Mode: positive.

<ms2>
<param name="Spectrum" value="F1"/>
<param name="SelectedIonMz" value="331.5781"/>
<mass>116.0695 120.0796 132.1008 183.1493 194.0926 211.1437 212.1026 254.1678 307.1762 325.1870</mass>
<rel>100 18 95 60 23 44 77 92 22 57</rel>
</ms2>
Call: Low-mass fragments fit 120.0796 C8H10N+, 116.0695 C5H10NO2+. RT 5.5 min.

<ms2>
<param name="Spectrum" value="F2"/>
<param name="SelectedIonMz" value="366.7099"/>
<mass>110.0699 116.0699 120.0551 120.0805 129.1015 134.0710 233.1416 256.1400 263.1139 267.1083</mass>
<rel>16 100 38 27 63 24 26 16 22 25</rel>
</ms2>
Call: Low-mass fragments fit 120.0805 C8H10N+, 116.0699 C5H10NO2+. RT 5.6 min.

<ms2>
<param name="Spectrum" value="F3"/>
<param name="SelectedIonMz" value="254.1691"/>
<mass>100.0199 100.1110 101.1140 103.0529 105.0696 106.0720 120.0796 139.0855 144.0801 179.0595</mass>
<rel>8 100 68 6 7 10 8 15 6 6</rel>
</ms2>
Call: Low-mass fragments fit 120.0796 C8H10N+, 105.0696 C8H9+, 100.1110 C6H14N+. RT 5.6 min.

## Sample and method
Organism or sample type: Photorhabdus or Xenorhabdus
Mass spectrometer: impact
Preparation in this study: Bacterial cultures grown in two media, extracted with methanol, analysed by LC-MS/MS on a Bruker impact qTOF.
Extract: methanol
Material: bacterial culture extract
Method: Bruker impact qTOF LC-MS/MS
Title: PhotoXeno Thai screen
